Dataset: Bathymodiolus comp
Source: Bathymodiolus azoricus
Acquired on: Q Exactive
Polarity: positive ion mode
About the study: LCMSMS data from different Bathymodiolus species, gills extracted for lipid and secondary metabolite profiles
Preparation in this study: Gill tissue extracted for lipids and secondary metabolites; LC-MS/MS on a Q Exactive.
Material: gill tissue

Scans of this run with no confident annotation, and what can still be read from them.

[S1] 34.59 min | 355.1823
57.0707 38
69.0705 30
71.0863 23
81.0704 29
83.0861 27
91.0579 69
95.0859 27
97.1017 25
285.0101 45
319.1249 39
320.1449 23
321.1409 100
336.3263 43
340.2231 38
Fragments with one fitting formula: 97.1017 C7H13+, 95.0859 C7H11+, 83.0861 C6H11+, 81.0704 C6H9+, 71.0863 C5H11+, 69.0705 C5H9+, 57.0707 C4H9+.

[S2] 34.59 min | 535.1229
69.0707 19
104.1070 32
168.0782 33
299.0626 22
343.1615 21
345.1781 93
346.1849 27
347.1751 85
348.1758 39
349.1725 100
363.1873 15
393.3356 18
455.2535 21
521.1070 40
Fragments with one fitting formula: 104.1070 C5H14NO+, 69.0707 C5H9+. Often a marker: 104.1070 (choline); isomers are possible.

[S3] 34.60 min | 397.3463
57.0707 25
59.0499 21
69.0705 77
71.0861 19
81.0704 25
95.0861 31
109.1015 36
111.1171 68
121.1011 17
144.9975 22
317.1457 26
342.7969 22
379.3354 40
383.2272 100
Ion C28H45O+, likely [M+H]+ of C28H44O; structure open. Confidence 0.74.
Annotated peaks: m/z 57.0707 C4H9+; m/z 59.0499 C3H7O+; m/z 69.0705 C5H9+; m/z 71.0861 C5H11+; m/z 81.0704 C6H9+; m/z 95.0861 C7H11+; m/z 109.1015 C8H13+; m/z 111.1171 C8H15+; m/z 121.1011 C9H13+; m/z 379.3354 C28H43+
Candidates for C28H44O [M+H]+, with the chance of each: 0.07 Ergosterol, CC(C)C(C)C=CC(C)C1CCC2C3=CC=C4CC(O)CCC4(C)C3CCC21C; 0.06 C=C(CCC(C=O)C1CCC2C3=CCC4CCCCC4(C)C3CCC21C)C(C)C; 0.05 Vitamin D2, C=C1CCC(O)CC1=CC=C1CCCC2(C)C1CCC2C(C)C=CC(C)C(C)C; 0.82 not listed

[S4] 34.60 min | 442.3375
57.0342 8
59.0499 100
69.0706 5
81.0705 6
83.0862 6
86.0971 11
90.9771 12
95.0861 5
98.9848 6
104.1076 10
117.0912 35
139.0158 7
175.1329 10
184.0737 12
[M+NH4]+ of C21H44O8; probably PPG (7), CC(O)COC(C)COC(C)COC(C)COC(C)COC(C)COC(C)CO or a near isomer. Likely class: Organooxygen compounds. Confidence 0.90.
Annotated peaks: m/z 57.0342 C3H5O+; m/z 59.0499 C3H7O+; m/z 69.0706 C5H9+; m/z 81.0705 C6H9+; m/z 83.0862 C6H11+; m/z 95.0861 C7H11+; m/z 117.0912 C6H13O2+; m/z 175.1329 C9H19O3+; m/z 184.0737 C9H12O4+•
Candidates for C21H44O8 [M+NH4]+, with the chance of each: 0.33 PPG (7), CC(O)COC(C)COC(C)COC(C)COC(C)COC(C)COC(C)CO; 0.06 CC(O)COCC(C)OCC(C)OCC(C)OCC(C)OCC(C)OCC(C)O; 0.61 not listed

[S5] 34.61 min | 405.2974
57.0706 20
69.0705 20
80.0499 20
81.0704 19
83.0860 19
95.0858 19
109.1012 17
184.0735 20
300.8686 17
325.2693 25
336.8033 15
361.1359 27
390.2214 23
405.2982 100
Fragments with one fitting formula: 109.1012 C8H13+, 95.0858 C7H11+, 83.0860 C6H11+, 81.0704 C6H9+, 80.0499 C5H6N+, 69.0705 C5H9+, 57.0706 C4H9+.

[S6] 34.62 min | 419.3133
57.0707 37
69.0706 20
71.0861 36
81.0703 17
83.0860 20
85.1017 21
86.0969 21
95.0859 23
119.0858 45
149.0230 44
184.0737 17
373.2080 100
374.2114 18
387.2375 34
Fragments with one fitting formula: 119.0858 C9H11+, 95.0859 C7H11+, 86.0969 C5H12N+, 85.1017 C6H13+, 83.0860 C6H11+, 81.0703 C6H9+, 71.0861 C5H11+, 69.0706 C5H9+.

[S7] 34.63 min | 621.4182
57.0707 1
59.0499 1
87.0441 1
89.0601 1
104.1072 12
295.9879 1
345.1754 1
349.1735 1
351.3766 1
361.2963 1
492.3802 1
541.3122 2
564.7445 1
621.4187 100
The ion is C30H62NaO11+. This ion alone may not settle the call.

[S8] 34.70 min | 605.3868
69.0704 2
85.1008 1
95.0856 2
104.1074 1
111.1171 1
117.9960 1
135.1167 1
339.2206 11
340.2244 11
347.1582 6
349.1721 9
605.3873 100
Fragments with one fitting formula: 135.1167 C10H15+, 111.1171 C8H15+, 104.1074 C5H14NO+, 95.0856 C7H11+, 85.1008 C6H13+, 69.0704 C5H9+.

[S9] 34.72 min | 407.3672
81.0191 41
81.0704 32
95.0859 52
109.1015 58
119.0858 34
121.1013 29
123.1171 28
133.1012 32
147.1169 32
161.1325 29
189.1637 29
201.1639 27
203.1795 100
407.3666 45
Formula candidates: C30H47+ 0.83. Assuming C30H47+: fragment formulas: 203.1795 C15H23+, 201.1639 C15H21+, 189.1637 C14H21+, 161.1325 C12H17+, 147.1169 C11H15+, 133.1012 C10H13+, 123.1171 C9H15+, 121.1013 C9H13+, 119.0858 C9H11+, 109.1015 C8H13+, 95.0859 C7H11+, 81.0704 C6H9+.

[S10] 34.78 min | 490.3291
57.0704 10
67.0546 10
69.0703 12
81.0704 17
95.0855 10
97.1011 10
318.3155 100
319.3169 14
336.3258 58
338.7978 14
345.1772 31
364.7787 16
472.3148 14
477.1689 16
Best ion formula, uncertain: C25H49NO6P+. Confidence 0.71.
Annotated peaks: m/z 57.0704 C4H9+; m/z 67.0546 C5H7+; m/z 69.0703 C5H9+; m/z 81.0704 C6H9+; m/z 95.0855 C7H11+; m/z 97.1011 C7H13+; m/z 318.3155 C22H40N+; m/z 336.3258 C22H42NO+

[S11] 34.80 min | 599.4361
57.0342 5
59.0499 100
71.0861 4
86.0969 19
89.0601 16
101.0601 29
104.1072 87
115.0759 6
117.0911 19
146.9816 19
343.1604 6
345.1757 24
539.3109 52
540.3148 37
Fragments with one fitting formula: 117.0911 C6H13O2+, 115.0759 C6H11O2+, 104.1072 C5H14NO+, 101.0601 C5H9O2+, 89.0601 C4H9O2+, 86.0969 C5H12N+, 59.0499 C3H7O+, 57.0342 C3H5O+. Often a marker: 104.1072 (choline), 89.0601 (polyethylene glycol unit); isomers are possible.

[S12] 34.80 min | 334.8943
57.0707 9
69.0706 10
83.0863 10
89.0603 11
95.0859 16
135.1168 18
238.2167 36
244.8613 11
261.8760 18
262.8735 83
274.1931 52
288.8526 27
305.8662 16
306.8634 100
Neutral losses: C2H4 to 306.8634, C2H6O to 288.8526. Fragments with one fitting formula: 95.0859 C7H11+, 89.0603 C4H9O2+, 83.0863 C6H11+, 69.0706 C5H9+, 57.0707 C4H9+.

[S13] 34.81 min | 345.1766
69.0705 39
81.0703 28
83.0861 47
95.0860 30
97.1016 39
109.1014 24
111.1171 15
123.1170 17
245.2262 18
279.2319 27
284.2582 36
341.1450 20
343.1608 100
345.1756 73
Formula candidates: C14H25N4O6+ 0.73. Top candidate: [M+H]+ of C14H24N4O6. Assuming C14H25N4O6+: main product ions: 123.1170 C9H15+, 111.1171 C8H15+, 109.1014 C8H13+, 97.1016 C7H13+, 95.0860 C7H11+, 83.0861 C6H11+, 81.0703 C6H9+, 69.0705 C5H9+.

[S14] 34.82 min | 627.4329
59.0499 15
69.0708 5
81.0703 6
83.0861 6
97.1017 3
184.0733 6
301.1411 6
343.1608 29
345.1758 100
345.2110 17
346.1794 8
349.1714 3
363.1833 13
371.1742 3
Fragments with one fitting formula: 83.0861 C6H11+, 81.0703 C6H9+, 59.0499 C3H7O+.

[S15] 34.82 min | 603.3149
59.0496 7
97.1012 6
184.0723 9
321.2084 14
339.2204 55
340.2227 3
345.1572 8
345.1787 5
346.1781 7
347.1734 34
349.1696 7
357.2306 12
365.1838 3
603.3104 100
Fragments with one fitting formula: 97.1012 C7H13+, 59.0496 C3H7O+.

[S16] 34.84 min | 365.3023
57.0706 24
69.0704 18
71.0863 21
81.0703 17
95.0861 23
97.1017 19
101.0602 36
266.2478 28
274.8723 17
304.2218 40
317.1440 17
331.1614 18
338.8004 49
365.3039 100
Best ion formula, uncertain: C21H42NaO3+.

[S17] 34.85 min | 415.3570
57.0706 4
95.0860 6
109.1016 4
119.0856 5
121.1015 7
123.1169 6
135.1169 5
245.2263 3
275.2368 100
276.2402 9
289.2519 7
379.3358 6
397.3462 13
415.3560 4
Ion C28H47O2+, likely [M+H]+ of C28H46O2; structure open. Confidence 0.87.
Annotated peaks: m/z 95.0860 C7H11+; m/z 119.0856 C9H11+; m/z 121.1015 C9H13+; m/z 123.1169 C9H15+; m/z 135.1169 C10H15+; m/z 275.2368 C19H31O+; m/z 379.3358 C28H43+; m/z 397.3462 C28H45O+; m/z 415.3560 precursor

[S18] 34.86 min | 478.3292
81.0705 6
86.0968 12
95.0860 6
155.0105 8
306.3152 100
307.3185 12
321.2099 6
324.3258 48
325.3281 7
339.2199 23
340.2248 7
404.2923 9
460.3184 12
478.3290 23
A weak lead: LPE O-19:2, C24H48NO6P, [M+H]+. Confidence 0.69.
Annotated peaks: m/z 81.0705 C6H9+; m/z 86.0968 C5H12N+; m/z 95.0860 C7H11+; m/z 155.0105 C3H8O5P+; m/z 306.3152 C21H40N+; m/z 324.3258 C21H42NO+; m/z 404.2923 C21H43NO4P+; m/z 460.3184 C24H47NO5P+; m/z 478.3290 precursor

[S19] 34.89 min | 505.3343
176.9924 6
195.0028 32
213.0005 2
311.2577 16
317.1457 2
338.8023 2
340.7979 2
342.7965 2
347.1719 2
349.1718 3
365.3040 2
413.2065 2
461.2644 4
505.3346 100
The ion is C24H50NaO9+. This ion alone may not settle the call.

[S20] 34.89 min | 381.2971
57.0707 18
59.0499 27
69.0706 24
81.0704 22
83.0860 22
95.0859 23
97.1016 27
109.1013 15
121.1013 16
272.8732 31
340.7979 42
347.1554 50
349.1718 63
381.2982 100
Ion C21H42NaO4+, likely [M+Na]+ of C21H42O4; structure open. Confidence 0.75.
Annotated peaks: m/z 57.0707 C4H9+; m/z 59.0499 C3H7O+; m/z 69.0706 C5H9+; m/z 81.0704 C6H9+; m/z 83.0860 C6H11+; m/z 95.0859 C7H11+; m/z 97.1016 C7H13+; m/z 109.1013 C8H13+; m/z 121.1013 C9H13+; m/z 381.2982 precursor

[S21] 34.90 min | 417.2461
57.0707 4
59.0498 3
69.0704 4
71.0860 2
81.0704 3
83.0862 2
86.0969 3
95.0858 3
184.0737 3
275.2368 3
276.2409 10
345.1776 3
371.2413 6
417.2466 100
Neutral losses: CH2O2 to 371.2413. Fragments with one fitting formula: 95.0858 C7H11+, 86.0969 C5H12N+, 83.0862 C6H11+, 81.0704 C6H9+, 71.0860 C5H11+, 69.0704 C5H9+, 59.0498 C3H7O+, 57.0707 C4H9+.

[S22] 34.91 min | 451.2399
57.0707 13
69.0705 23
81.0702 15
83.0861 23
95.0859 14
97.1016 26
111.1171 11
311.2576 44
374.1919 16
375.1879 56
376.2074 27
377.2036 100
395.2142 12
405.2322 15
Fragments with one fitting formula: 111.1171 C8H15+, 97.1016 C7H13+, 95.0859 C7H11+, 83.0861 C6H11+, 81.0702 C6H9+, 69.0705 C5H9+, 57.0707 C4H9+. Formula candidates: C18H35N4O9+ 0.34.

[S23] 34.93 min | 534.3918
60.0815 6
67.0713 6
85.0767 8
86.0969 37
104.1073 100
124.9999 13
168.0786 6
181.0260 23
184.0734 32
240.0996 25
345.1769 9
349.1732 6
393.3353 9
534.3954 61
A weak lead: LPC O-20:2, C28H56NO6P, [M+H]+. Confidence 0.64.
Annotated peaks: m/z 60.0815 C3H10N+; m/z 86.0969 C5H12N+; m/z 104.1073 C5H14NO+; m/z 124.9999 C2H6O4P+; m/z 168.0786 C5H15NO3P+; m/z 181.0260 C5H10O5P+; m/z 184.0734 C5H15NO4P+; m/z 240.0996 C8H19NO5P+; m/z 534.3954 precursor

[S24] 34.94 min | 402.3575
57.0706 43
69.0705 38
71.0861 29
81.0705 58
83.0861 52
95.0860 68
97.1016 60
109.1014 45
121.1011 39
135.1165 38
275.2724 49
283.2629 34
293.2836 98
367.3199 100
The ion is C23H48NO4+. Likely class: Glycerolipids. Confidence 1.00.
Annotated peaks: m/z 57.0706 C4H9+; m/z 69.0705 C5H9+; m/z 71.0861 C5H11+; m/z 81.0705 C6H9+; m/z 83.0861 C6H11+; m/z 95.0860 C7H11+; m/z 97.1016 C7H13+; m/z 109.1014 C8H13+; m/z 121.1011 C9H13+; m/z 135.1165 C10H15+; m/z 283.2629 C18H35O2+; m/z 293.2836 C20H37O+

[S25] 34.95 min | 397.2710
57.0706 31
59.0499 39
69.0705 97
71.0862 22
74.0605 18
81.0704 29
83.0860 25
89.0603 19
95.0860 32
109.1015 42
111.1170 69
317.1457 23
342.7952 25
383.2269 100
Fragments with one fitting formula: 111.1170 C8H15+, 109.1015 C8H13+, 95.0860 C7H11+, 89.0603 C4H9O2+, 83.0860 C6H11+, 81.0704 C6H9+, 74.0605 C3H8NO+, 71.0862 C5H11+, 69.0705 C5H9+, 59.0499 C3H7O+, 57.0706 C4H9+. Often a marker: 89.0603 (polyethylene glycol unit); isomers are possible.

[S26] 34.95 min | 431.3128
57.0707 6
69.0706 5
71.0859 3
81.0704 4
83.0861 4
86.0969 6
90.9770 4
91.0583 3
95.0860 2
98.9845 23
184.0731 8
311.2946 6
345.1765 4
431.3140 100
Fragments with one fitting formula: 95.0860 C7H11+, 86.0969 C5H12N+, 83.0861 C6H11+, 81.0704 C6H9+, 71.0859 C5H11+, 69.0706 C5H9+.

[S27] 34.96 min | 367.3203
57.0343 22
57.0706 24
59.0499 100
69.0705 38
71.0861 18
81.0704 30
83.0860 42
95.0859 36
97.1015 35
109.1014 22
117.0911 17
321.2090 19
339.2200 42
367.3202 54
A weak lead: MG 20:1, C23H44O4, [M+H-H2O]+. Confidence 0.54.
Annotated peaks: m/z 57.0343 C3H5O+; m/z 57.0706 C4H9+; m/z 59.0499 C3H7O+; m/z 69.0705 C5H9+; m/z 71.0861 C5H11+; m/z 81.0704 C6H9+; m/z 83.0860 C6H11+; m/z 95.0859 C7H11+; m/z 97.1015 C7H13+; m/z 109.1014 C8H13+; m/z 117.0911 C6H13O2+; m/z 367.3202 precursor

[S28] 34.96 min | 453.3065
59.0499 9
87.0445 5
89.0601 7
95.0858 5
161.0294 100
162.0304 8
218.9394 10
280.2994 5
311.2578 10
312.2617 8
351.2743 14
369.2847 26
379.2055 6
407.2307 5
Fragments with one fitting formula: 95.0858 C7H11+, 89.0601 C4H9O2+, 87.0445 C4H7O2+, 59.0499 C3H7O+.

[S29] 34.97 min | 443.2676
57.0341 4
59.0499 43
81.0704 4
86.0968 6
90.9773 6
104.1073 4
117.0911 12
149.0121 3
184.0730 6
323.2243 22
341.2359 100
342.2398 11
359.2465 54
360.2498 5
Fragments with one fitting formula: 117.0911 C6H13O2+, 86.0968 C5H12N+, 59.0499 C3H7O+.
